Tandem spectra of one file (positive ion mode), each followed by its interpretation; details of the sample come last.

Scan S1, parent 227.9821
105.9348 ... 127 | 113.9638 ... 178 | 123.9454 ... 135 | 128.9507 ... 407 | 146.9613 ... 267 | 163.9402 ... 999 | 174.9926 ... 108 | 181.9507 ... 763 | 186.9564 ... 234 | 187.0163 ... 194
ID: Likely inorganic or metal-containing ion. Estimated probability 0.80. It comes off at 801 s.

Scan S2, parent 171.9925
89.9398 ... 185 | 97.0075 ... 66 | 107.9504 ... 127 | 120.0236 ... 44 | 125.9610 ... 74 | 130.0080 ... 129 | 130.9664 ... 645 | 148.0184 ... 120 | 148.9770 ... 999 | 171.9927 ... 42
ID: Likely inorganic or metal-containing ion. Estimated probability 0.80. It comes off at 802 s.

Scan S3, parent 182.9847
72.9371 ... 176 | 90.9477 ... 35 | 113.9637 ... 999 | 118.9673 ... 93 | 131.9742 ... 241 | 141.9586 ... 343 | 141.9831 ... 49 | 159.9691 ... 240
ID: Likely inorganic or metal-containing ion. Estimated probability 0.80. It comes off at 799 s.

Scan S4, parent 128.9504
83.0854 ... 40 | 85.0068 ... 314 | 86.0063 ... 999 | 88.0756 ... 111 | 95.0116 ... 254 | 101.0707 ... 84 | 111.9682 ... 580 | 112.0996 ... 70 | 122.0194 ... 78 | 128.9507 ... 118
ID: Likely inorganic or metal-containing ion. This scan alone may not settle the call. Estimated probability 0.78. It comes off at 803 s.

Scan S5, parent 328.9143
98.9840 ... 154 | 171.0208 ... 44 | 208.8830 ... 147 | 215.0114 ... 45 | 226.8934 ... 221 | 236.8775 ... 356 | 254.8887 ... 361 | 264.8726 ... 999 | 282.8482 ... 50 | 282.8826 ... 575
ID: Likely inorganic or metal-containing ion. Estimated probability 0.80. It comes off at 797 s.

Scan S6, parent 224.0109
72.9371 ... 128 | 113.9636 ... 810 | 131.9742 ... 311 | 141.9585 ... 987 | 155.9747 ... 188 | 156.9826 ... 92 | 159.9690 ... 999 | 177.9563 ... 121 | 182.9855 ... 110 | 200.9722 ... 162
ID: Likely inorganic or metal-containing ion. Estimated probability 0.80. It comes off at 799 s.

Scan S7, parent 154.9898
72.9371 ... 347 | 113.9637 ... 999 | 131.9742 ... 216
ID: Likely inorganic or metal-containing ion. Estimated probability 0.80. It comes off at 799 s.

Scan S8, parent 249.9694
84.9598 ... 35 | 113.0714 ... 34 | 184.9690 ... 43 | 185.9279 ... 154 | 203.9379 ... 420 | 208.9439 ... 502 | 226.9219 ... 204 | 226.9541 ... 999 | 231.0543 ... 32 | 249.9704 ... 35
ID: Likely inorganic or metal-containing ion. Estimated probability 0.80. It comes off at 800 s.

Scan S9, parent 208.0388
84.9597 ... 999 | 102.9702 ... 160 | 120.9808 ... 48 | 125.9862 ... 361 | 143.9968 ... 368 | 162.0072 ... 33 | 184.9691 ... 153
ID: Likely calcium adduct ion: CaC7H10N3O2+. Estimated probability 0.80. It comes off at 799 s.

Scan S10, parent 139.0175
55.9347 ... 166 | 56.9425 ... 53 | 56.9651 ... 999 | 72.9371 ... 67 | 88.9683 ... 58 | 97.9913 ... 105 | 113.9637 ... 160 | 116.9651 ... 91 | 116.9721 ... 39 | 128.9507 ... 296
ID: Likely inorganic or metal-containing ion. Estimated probability 0.80. It comes off at 800 s.

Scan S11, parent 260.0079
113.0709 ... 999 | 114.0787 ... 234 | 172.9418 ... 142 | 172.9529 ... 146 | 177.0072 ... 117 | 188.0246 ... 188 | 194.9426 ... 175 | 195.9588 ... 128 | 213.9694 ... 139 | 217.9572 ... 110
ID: Likely inorganic or metal-containing ion. Estimated probability 0.80. It comes off at 796 s.

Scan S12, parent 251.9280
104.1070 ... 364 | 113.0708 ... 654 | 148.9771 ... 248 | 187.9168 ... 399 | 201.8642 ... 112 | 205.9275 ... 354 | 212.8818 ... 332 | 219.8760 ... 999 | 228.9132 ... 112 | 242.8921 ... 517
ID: Not annotated. It comes off at 796 s.

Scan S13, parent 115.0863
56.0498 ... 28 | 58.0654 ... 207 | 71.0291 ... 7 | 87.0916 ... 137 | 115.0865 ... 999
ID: Tentatively 1,3-Dimethyl-2-imidazolidinone, CN1CCN(C)C1=O (C5H10N2O, [M+H]+). Estimated probability 0.68. It comes off at 798 s.
Assigned peaks: 56.0498 = C3H6N+ loss of C2H5NO; 58.0654 = C3H8N+ loss of C2H3NO; 87.0916 = C4H11N2+ loss of CO; 115.0865 = C5H11N2O+ (precursor)
Candidates for C5H10N2O [M+H]+, with the chance of each: 1,3-Dimethyl-2-imidazolidinone, CN1CCN(C)C1=O 0.68; 1-methylpiperazin-2-one, CN1CCNCC1=O 0.07; other 0.25

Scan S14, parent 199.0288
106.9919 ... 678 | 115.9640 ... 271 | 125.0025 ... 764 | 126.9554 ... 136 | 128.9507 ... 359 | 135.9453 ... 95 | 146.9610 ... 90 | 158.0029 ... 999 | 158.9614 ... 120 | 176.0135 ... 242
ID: Likely inorganic or metal-containing ion. This scan alone may not settle the call. Estimated probability 0.78. It comes off at 798 s.

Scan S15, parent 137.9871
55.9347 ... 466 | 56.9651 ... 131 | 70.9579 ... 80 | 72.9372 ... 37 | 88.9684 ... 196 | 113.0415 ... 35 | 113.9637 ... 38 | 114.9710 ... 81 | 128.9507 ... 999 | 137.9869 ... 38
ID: Likely inorganic or metal-containing ion. Estimated probability 0.80. It comes off at 797 s.

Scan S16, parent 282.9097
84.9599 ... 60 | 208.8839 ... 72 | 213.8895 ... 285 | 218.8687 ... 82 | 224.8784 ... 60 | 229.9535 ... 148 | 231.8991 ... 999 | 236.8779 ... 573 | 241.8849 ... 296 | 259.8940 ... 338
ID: Likely inorganic or metal-containing ion. Estimated probability 0.80. It comes off at 801 s.

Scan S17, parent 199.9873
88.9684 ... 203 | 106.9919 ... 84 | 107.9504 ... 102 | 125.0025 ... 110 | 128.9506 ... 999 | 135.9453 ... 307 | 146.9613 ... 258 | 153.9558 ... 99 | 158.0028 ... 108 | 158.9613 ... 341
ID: Likely inorganic or metal-containing ion. Estimated probability 0.80. It comes off at 803 s.

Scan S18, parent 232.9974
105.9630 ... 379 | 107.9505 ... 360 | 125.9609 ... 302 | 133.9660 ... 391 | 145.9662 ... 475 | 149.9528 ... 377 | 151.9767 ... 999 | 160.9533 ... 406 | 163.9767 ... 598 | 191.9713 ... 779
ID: Likely inorganic or metal-containing ion. Estimated probability 0.80. It comes off at 800 s.

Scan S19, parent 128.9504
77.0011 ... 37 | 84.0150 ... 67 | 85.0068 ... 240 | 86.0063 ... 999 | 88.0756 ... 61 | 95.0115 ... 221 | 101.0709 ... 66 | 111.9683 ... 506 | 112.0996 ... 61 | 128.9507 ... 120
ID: Likely inorganic or metal-containing ion. This scan alone may not settle the call. Estimated probability 0.78. It comes off at 797 s.

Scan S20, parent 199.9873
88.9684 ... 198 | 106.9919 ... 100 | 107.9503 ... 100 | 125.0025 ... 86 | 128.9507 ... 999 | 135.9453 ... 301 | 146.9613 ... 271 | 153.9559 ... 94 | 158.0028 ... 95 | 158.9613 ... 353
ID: Likely inorganic or metal-containing ion. Estimated probability 0.80. It comes off at 797 s.

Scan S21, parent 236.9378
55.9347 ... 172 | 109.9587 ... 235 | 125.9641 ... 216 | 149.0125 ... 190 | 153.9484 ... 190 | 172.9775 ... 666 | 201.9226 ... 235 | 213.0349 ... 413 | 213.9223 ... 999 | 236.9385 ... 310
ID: Likely inorganic or metal-containing ion. Estimated probability 0.80. It comes off at 803 s.

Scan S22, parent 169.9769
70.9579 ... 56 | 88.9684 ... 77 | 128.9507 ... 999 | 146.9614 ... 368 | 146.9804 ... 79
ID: Likely inorganic or metal-containing ion. Estimated probability 0.80. It comes off at 800 s.

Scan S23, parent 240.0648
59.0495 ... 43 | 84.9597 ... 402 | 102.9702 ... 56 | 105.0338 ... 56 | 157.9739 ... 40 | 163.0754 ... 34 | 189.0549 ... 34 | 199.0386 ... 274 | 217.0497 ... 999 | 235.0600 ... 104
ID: Likely calcium adduct ion: CaC8H14N3O3+. Estimated probability 0.84. It comes off at 798 s.

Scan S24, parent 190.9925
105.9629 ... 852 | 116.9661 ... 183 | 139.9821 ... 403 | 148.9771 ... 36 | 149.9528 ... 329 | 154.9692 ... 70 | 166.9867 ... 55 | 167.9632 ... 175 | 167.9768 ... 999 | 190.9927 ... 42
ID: Likely inorganic or metal-containing ion. Estimated probability 0.80. It comes off at 801 s.

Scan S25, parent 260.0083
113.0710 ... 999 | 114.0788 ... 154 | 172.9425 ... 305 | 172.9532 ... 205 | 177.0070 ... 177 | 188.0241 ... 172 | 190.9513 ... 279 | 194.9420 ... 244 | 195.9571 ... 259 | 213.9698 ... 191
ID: Likely inorganic or metal-containing ion. Estimated probability 0.80. It comes off at 802 s.

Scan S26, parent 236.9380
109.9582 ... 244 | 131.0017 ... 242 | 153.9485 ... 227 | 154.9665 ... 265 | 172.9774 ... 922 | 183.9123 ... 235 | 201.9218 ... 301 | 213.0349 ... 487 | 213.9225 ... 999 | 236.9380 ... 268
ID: Likely inorganic or metal-containing ion. Estimated probability 0.80. It comes off at 796 s.

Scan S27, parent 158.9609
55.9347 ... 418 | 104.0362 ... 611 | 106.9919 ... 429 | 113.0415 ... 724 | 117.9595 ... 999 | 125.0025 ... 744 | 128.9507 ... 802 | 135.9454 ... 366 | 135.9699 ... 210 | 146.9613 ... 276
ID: Likely inorganic or metal-containing ion. This scan alone may not settle the call. Estimated probability 0.78. It comes off at 795 s.

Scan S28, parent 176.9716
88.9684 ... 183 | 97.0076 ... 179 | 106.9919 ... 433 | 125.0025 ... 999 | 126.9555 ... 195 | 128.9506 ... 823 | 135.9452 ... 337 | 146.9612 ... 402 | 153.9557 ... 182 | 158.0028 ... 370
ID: Likely inorganic or metal-containing ion. Estimated probability 0.80. It comes off at 803 s.

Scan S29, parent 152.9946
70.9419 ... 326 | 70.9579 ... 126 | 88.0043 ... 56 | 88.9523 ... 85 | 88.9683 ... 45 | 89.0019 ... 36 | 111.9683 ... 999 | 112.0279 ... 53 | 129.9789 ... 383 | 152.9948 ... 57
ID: Likely inorganic or metal-containing ion. Estimated probability 0.80. It comes off at 797 s.

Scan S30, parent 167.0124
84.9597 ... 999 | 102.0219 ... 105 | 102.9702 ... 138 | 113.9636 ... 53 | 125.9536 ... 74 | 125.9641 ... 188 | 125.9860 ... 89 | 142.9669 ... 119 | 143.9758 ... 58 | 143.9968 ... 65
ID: Likely inorganic or metal-containing ion. Estimated probability 0.80. It comes off at 800 s.

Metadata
Instrument: Q Exactive
Study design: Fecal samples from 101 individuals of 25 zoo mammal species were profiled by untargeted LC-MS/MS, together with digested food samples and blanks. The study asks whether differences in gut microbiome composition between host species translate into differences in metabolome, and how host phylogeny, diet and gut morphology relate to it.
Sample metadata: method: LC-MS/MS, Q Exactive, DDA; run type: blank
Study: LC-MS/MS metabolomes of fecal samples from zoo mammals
Tags: Feces
MassIVE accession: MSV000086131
